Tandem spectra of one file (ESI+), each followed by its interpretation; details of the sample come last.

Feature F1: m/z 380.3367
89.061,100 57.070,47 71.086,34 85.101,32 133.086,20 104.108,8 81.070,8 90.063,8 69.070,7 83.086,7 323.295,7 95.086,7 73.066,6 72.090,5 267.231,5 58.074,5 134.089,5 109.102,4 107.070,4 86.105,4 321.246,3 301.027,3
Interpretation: Tentatively 3,6,9,12-Tetraoxatetracosan-1-ol, CCCCCCCCCCCCOCCOCCOCCOCCO or a related isomer (C20H42O5, [M+NH4]+). Class: Organooxygen compounds. Confidence 0.62.
Peak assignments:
57.070 = C4H9+
69.070 = C5H9+
71.086 = C5H11+
73.066 = C4H9O+
81.070 = C6H9+
83.086 = C6H11+
85.101 = C6H13+
95.086 = C7H11+
107.070 = C4H11O3+
109.102 = C8H13+
Candidates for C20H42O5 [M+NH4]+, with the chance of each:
0.62 3,6,9,12-Tetraoxatetracosan-1-ol, CCCCCCCCCCCCOCCOCCOCCOCCO
0.03 2-[2-[2-[2-(10-methylundecoxy)ethoxy]ethoxy]ethoxy]ethanol, CC(C)CCCCCCCCCOCCOCCOCCOCCO
0.35 other

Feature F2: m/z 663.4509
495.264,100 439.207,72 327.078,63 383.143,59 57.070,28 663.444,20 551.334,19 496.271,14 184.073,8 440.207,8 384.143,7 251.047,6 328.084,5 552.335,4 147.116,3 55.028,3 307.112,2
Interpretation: Composition C42H64O4P+; not identified further. A better scan would help confirm this.

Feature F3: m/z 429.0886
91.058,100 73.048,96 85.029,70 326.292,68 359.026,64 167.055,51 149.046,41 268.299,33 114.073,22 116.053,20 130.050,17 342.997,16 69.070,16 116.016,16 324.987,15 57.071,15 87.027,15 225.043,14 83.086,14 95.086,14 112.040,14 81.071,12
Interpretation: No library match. Formula: undetermined. Low-mass fragments fit 130.050 C5H8NO3+, 112.040 C5H6NO2+, 95.086 C7H11+, 85.029 C4H5O2+, 83.086 C6H11+, 81.071 C6H9+, 69.070 C5H9+, 57.071 C4H9+.

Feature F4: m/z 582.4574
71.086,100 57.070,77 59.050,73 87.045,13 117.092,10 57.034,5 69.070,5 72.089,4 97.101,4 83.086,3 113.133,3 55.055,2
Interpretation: Likely formula C30H60O9 ([M+NH4]+, ion C30H64NO9+). Confidence 0.74.
Peak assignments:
57.034 = C3H5O+
57.070 = C4H9+
59.050 = C3H7O+
69.070 = C5H9+
71.086 = C5H11+
87.045 = C4H7O2+
117.092 = C6H13O2+

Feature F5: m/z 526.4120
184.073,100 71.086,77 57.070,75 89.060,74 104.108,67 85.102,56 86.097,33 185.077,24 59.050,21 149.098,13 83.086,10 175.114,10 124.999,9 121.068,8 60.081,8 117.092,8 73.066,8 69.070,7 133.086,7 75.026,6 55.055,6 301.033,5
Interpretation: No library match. Formula: undetermined. Low-mass fragments fit 133.086 C6H13O3+, 117.092 C6H13O2+, 104.108 C5H14NO+, 89.060 C4H9O2+, 86.097 C5H12N+, 85.102 C6H13+, 83.086 C6H11+, 73.066 C4H9O+, 71.086 C5H11+, 69.070 C5H9+, 60.081 C3H10N+, 59.050 C3H7O+, 57.070 C4H9+, 55.055 C4H7+. Possible markers: 104.108 (choline), 89.060 (polyethylene glycol unit).

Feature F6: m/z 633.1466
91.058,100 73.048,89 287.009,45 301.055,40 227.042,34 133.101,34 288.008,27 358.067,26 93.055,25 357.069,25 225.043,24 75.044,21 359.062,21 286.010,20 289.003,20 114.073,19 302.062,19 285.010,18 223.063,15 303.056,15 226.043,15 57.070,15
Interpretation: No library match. Formula: undetermined. Low-mass fragments fit 133.101 C10H13+, 93.055 C3H9O3+, 75.044 C3H7O2+, 57.070 C4H9+.

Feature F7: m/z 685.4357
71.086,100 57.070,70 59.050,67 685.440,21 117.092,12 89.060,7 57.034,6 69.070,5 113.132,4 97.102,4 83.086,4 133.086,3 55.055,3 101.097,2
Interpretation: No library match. Tentative formulas, best first: C33H65O14+ (94% of fragment height). The first would be C33H64O14 as [M+H]+. Under C33H65O14+: assigned ions: 117.092 C6H13O2+, 89.060 C4H9O2+, 71.086 C5H11+, 69.070 C5H9+, 59.050 C3H7O+, 57.070 C4H9+, 57.034 C3H5O+.

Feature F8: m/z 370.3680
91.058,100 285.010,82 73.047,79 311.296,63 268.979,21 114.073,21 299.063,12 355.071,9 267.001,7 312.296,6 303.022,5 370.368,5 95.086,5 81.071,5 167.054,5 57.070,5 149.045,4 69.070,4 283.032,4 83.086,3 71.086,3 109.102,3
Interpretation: Composition C23H48NO2+; not identified further. Much of the strong signal is not assigned to this ion.

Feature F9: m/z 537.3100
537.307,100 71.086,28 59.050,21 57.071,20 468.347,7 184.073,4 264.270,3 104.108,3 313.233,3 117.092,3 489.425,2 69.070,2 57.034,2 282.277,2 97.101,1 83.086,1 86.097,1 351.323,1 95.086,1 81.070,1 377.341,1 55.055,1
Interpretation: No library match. Tentative formulas, best first: C27H45N4O5S+ (83% of fragment height). Low-mass fragments fit 117.092 C6H13O2+, 104.108 C5H14NO+, 97.101 C7H13+, 71.086 C5H11+, 69.070 C5H9+, 59.050 C3H7O+, 57.071 C4H9+, 57.034 C3H5O+.

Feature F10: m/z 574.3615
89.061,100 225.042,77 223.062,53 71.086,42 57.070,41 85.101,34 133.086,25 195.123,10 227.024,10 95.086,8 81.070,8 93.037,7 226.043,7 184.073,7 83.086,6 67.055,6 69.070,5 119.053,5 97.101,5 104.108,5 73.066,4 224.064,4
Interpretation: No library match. Formula: undetermined. Low-mass fragments fit 97.101 C7H13+, 95.086 C7H11+, 89.061 C4H9O2+, 85.101 C6H13+, 83.086 C6H11+, 81.070 C6H9+, 71.086 C5H11+, 69.070 C5H9+, 67.055 C5H7+, 57.070 C4H9+. Possible markers: 89.061 (polyethylene glycol unit).

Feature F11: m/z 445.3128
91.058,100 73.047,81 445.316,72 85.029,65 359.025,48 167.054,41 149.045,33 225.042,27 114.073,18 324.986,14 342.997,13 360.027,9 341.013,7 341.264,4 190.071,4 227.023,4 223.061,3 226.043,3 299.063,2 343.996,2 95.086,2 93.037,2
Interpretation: Reads as siloxane background ion. Confidence 0.95.

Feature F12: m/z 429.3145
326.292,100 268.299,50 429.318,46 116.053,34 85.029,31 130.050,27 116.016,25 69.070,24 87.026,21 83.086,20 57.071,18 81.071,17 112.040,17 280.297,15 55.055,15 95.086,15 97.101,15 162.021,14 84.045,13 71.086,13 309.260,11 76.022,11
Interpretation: Tentative composition C23H45N2O3S+. Confidence 0.58.
Peak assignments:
55.055 = C4H7+
57.071 = C4H9+
69.070 = C5H9+
71.086 = C5H11+
76.022 = C2H6NS+
81.071 = C6H9+
83.086 = C6H11+
84.045 = C4H6NO+
85.029 = C4H5O2+
87.026 = C4H7S+
95.086 = C7H11+
97.101 = C7H13+
112.040 = C5H6NO2+
116.016 = C4H6NOS+
116.053 = C5H10NS+
130.050 = C5H8NO3+
429.318 = precursor
Candidates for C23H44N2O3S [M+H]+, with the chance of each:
0.12 CCCCCCCCCCCCCCCCCC1NC(C(=O)NCC(=O)O)CS1 (in silico)
0.88 other

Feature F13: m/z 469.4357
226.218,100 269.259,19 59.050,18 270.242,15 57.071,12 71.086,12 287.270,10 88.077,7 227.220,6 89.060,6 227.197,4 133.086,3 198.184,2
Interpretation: Tentatively N-[2-[dodecanoyl(2-hydroxyethyl)amino]ethyl]dodecanamide, CCCCCCCCCCCC(=O)NCCN(CCO)C(=O)CCCCCCCCCCC or a related isomer (C28H56N2O3, [M+H]+). Class: Fatty Acyls. Confidence 0.69.
Peak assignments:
57.071 = C4H9+
59.050 = C3H7O+
71.086 = C5H11+
88.077 = C4H10NO+
226.218 = C14H28NO+
287.270 = C16H35N2O2+
Candidates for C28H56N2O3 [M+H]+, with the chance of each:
0.69 N-[2-[dodecanoyl(2-hydroxyethyl)amino]ethyl]dodecanamide, CCCCCCCCCCCC(=O)NCCN(CCO)C(=O)CCCCCCCCCCC
0.31 other

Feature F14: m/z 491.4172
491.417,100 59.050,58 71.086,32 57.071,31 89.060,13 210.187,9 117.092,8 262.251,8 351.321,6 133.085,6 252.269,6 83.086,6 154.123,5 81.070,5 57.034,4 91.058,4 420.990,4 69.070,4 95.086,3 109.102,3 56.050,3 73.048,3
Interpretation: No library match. Formula: undetermined. Low-mass fragments fit 154.123 C9H16NO+, 117.092 C6H13O2+, 109.102 C8H13+, 95.086 C7H11+, 89.060 C4H9O2+, 83.086 C6H11+, 81.070 C6H9+, 71.086 C5H11+, 69.070 C5H9+, 59.050 C3H7O+, 57.071 C4H9+, 57.034 C3H5O+, 56.050 C3H6N+. Possible markers: 89.060 (polyethylene glycol unit).

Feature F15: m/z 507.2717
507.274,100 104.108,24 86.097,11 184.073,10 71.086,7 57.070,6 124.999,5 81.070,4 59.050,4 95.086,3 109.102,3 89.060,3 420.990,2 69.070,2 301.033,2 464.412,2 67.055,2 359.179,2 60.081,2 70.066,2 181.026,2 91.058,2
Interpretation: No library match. Formula: undetermined. Low-mass fragments fit 109.102 C8H13+, 104.108 C5H14NO+, 95.086 C7H11+, 89.060 C4H9O2+, 86.097 C5H12N+, 81.070 C6H9+, 71.086 C5H11+, 70.066 C4H8N+, 69.070 C5H9+, 67.055 C5H7+, 60.081 C3H10N+, 57.070 C4H9+. Possible markers: 104.108 (choline).

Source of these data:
Organism listed for the study: Rattus norvegicus
MS platform: Thermo Q Exactive HF-X Orbitrap
Method: positive ion mode, reversed phase HSS T3
This injection: material: Rat H9C2 cell line; chromatography: Reversed phase; ACQUITY UPLC HSS T3 (100 x 2.1mm,1.8um)
Data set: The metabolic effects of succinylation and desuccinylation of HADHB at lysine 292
